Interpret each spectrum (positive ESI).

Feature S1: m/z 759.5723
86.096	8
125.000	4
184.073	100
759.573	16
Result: Lipid PC 34:2 (C42H80NO8P, [M+H]+); chains and positions are not fixed. The selected precursor is its M+1 isotope peak.

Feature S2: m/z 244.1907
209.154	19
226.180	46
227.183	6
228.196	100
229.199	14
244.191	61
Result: The ion is C13H26NO3+.

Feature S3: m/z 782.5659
86.096	6	C5H12N+
86.952	5
146.982	14	C2H5NaO4P+
599.501	10	C37H68NaO4+
723.493	19	C39H73NaO8P+ loss of C3H9N
782.567	100	precursor
Result: Likely the lipid PC 34:1 (C42H82NO8P, [M+Na]+).

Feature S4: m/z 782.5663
83.086	1	C6H11+
85.101	1	C6H13+
86.096	6	C5H12N+
86.953	5
95.086	1	C7H11+
109.101	1
146.982	14	C2H5NaO4P+
577.520	2	C37H69O4+
599.501	8	C37H68NaO4+
600.507	1
723.493	18	C39H73NaO8P+ loss of C3H9N
724.496	2
782.566	100	precursor
Result: Likely the lipid PC 34:1 (C42H82NO8P, [M+Na]+).

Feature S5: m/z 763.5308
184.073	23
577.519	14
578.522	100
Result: The ion is C40H77NO10P+. The selected precursor is its M+1 isotope peak.

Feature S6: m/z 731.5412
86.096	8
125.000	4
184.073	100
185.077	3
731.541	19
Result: The ion is C40H77NO8P+. The selected precursor is its M+1 isotope peak.

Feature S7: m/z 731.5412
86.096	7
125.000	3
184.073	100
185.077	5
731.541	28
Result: The ion is C40H77NO8P+. Class: Glycerophospholipids. The selected precursor is its M+1 isotope peak.

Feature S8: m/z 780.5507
146.982	13	C2H5NaO4P+
597.486	9
721.478	18	C39H71NaO8P+ loss of C3H9N
780.551	100	precursor
Result: Likely the lipid PC 34:2 (C42H80NO8P, [M+Na]+).

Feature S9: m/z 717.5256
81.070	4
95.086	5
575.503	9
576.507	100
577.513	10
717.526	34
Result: The ion is C39H75NO8P+. The selected precursor is its M+1 isotope peak.

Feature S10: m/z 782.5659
86.096	8	C5H12N+
86.953	5
146.982	15	C2H5NaO4P+
599.501	10	C37H68NaO4+
723.493	21	C39H73NaO8P+ loss of C3H9N
782.567	100	precursor
Result: Likely the lipid PC 34:1 (C42H82NO8P, [M+Na]+).

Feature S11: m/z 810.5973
86.096	27	C5H12N+
90.067	5
95.085	6	C7H11+
146.982	26	C2H5NaO4P+
550.491	8
605.552	5	C39H73O4+
627.532	28	C39H72NaO4+
751.524	55	C41H77NaO8P+ loss of C3H9N
810.598	100	precursor
Result: A weak lead: PC 36:1, C44H86NO8P, [M+Na]+. This scan alone may not settle the call.

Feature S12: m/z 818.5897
86.096	9	C5H12N+
90.956	5
125.000	4	C2H6O4P+
184.073	100	C5H15NO4P+
547.472	7	C35H63O4+
818.588	97	precursor
Result: A weak lead: PC 36:2;O2, C44H84NO10P, [M+H]+.

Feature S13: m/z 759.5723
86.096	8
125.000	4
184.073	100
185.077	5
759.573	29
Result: Lipid PC 34:2 (C42H80NO8P, [M+H]+); chains and positions are not fixed. The selected precursor is its M+1 isotope peak.

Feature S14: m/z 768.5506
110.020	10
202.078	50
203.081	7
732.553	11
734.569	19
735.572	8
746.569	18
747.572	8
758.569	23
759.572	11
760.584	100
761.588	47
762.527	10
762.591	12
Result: Tentative composition C41H80NNaO8P+. Another ion of the same compound would help confirm this. Some main peaks are unassigned, so the spectrum may be mixed.

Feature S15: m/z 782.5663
86.096	6	C5H12N+
86.953	5
95.085	1	C7H11+
146.982	13	C2H5NaO4P+
577.519	2	C37H69O4+
599.501	8	C37H68NaO4+
723.493	18	C39H73NaO8P+ loss of C3H9N
724.493	2
782.567	100	precursor
Result: Likely the lipid PC 34:1 (C42H82NO8P, [M+Na]+).

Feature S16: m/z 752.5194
86.096	7	C5H12N+
146.982	14	C2H5NaO4P+
549.487	3
569.454	11
693.446	20	C37H67NaO8P+ loss of C3H9N
752.520	100	precursor
Result: Likely the lipid PC 32:2 (C40H76NO8P, [M+Na]+).

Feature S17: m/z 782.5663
86.096	6	C5H12N+
86.953	5
146.982	13	C2H5NaO4P+
577.519	2	C37H69O4+
599.501	9	C37H68NaO4+
723.493	19	C39H73NaO8P+ loss of C3H9N
724.496	2
782.567	100	precursor
Result: Likely the lipid PC 34:1 (C42H82NO8P, [M+Na]+).

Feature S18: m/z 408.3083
81.019	70	CH5O4+
221.175	77	C11H25O4+
250.178	100	C13H25NNaO2+
266.173	29	C13H25NNaO3+
Result: Tentative composition C22H43NNaO4+.

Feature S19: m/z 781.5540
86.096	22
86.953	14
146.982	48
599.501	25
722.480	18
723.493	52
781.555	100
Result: Likely the lipid PC 34:2 (C42H80NO8P, [M+Na]+). The selected precursor is its M+1 isotope peak.

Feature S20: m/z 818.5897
86.096	8	C5H12N+
90.956	5
125.000	5	C2H6O4P+
184.073	95	C5H15NO4P+
547.472	6	C35H63O4+
818.588	100	precursor
Result: A weak lead: PC 36:2;O2, C44H84NO10P, [M+H]+.

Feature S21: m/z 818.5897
86.096	9	C5H12N+
90.956	5
125.000	5	C2H6O4P+
184.073	96	C5H15NO4P+
547.472	12	C35H63O4+
818.586	100	precursor
Result: A weak lead: PC 36:2;O2, C44H84NO10P, [M+H]+.

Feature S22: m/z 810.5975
86.096	32	C5H12N+
95.085	11	C7H11+
146.982	30	C2H5NaO4P+
550.492	10
627.532	28	C39H72NaO4+
751.524	55	C41H77NaO8P+ loss of C3H9N
810.598	100	precursor
Result: A weak lead: PC 36:1, C44H86NO8P, [M+Na]+. This scan alone may not settle the call.

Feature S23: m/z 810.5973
86.096	26	C5H12N+
146.982	25	C2H5NaO4P+
550.491	16
627.532	26	C39H72NaO4+
751.524	54	C41H77NaO8P+ loss of C3H9N
810.598	100	precursor
Result: A weak lead: PC 36:1, C44H86NO8P, [M+Na]+. This scan alone may not settle the call.

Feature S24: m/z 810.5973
86.096	26	C5H12N+
146.982	24	C2H5NaO4P+
550.491	33
627.532	28	C39H72NaO4+
751.524	55	C41H77NaO8P+ loss of C3H9N
810.597	100	precursor
Result: Likely the lipid PC 36:1 (C44H86NO8P, [M+Na]+).

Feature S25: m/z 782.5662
83.086	1	C6H11+
86.096	6	C5H12N+
86.953	5
95.086	2	C7H11+
97.101	1
109.101	1	C8H13+
146.982	13	C2H5NaO4P+
577.520	2	C37H69O4+
599.501	8	C37H68NaO4+
600.503	1
723.493	18	C39H73NaO8P+ loss of C3H9N
724.499	1
782.567	100	precursor
Result: Likely the lipid PC 34:1 (C42H82NO8P, [M+Na]+).

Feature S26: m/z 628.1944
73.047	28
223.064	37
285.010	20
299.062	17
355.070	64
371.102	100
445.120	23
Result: Reads as siloxane background ion.

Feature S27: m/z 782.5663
86.096	6	C5H12N+
86.952	5
95.085	2	C7H11+
146.982	13	C2H5NaO4P+
577.519	2	C37H69O4+
599.501	9	C37H68NaO4+
723.493	18	C39H73NaO8P+ loss of C3H9N
724.494	2
782.567	100	precursor
Result: Likely the lipid PC 34:1 (C42H82NO8P, [M+Na]+).

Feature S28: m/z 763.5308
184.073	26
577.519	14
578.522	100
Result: The ion is C40H77NO10P+. The selected precursor is its M+1 isotope peak.

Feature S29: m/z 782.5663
83.086	1	C6H11+
86.096	7	C5H12N+
86.953	5
95.086	2	C7H11+
97.101	1
109.101	1	C8H13+
146.982	14	C2H5NaO4P+
577.519	3	C37H69O4+
599.501	9	C37H68NaO4+
600.507	1
723.493	20	C39H73NaO8P+ loss of C3H9N
724.498	1
782.567	100	precursor
Result: Likely the lipid PC 34:1 (C42H82NO8P, [M+Na]+).
